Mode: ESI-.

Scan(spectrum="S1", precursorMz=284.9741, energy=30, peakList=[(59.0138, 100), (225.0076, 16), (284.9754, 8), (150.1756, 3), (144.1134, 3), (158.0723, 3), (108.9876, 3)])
Formula candidates: C7H9O8S2- (66% of fragment height); C10H6ClN2O4S- (66% of fragment height). The spectrum may be mixed. Eluted at 54 s.

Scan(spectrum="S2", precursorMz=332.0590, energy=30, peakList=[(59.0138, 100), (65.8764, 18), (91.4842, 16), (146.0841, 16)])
Best ion formula, uncertain: C11H15ClN5O3S-. Another ion of the same compound would help confirm this. Estimated probability 0.66. The spectrum may be mixed. Eluted at 46 s.
Peak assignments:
- 59.0138: C2H3O2-
- 146.0841: C9H10N2-•

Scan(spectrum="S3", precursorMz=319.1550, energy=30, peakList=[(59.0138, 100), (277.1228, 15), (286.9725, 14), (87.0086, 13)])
Best ion formula, uncertain: C18H23O5-. Estimated probability 0.70. The spectrum may be mixed. Eluted at 50 s.
Peak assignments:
- 59.0138: C2H3O2-
- 87.0086: C3H3O3-

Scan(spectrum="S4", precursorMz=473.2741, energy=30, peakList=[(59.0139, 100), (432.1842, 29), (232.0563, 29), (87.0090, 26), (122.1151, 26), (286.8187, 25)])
No confident match or formula. The spectrum may be mixed. Eluted at 21 s.

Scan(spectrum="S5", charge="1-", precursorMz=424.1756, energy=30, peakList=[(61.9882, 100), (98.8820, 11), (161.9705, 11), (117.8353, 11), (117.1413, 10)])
Formula candidates: C24H26NO6- (43% of fragment height). Eluted at 43 s.

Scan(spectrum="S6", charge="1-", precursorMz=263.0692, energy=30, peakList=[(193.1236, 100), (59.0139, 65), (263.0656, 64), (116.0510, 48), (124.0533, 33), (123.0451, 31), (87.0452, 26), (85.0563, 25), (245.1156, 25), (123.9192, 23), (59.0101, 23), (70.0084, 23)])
Unassigned. The spectrum may be mixed. Eluted at 43 s.

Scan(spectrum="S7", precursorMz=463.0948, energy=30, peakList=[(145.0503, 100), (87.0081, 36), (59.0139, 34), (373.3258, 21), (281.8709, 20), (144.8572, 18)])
Not annotated. Eluted at 54 s.

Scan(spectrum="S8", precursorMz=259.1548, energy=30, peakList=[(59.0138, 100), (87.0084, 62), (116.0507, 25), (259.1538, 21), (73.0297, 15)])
C13H23O5-; most likely C12H22O3 as [M+HCOO]-. No structure assigned. Estimated probability 0.72. The spectrum may be mixed. Eluted at 49 s.
Peak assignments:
- 59.0138: C2H3O2-
- 73.0297: C3H5O2-
- 87.0084: C3H3O3-
- 259.1538: C13H23O5- precursor

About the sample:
Source: Caenorhabditis elegans
Instrument: Thermo Orbitrap ID-X Tribrid
Time: day 1 adult
Method: negative mode lipidomics, C18
Genotype: wild type
Medium: NGM plates with OP50, 51 mM NaCl
Material: whole worms (day 1 adults)
Run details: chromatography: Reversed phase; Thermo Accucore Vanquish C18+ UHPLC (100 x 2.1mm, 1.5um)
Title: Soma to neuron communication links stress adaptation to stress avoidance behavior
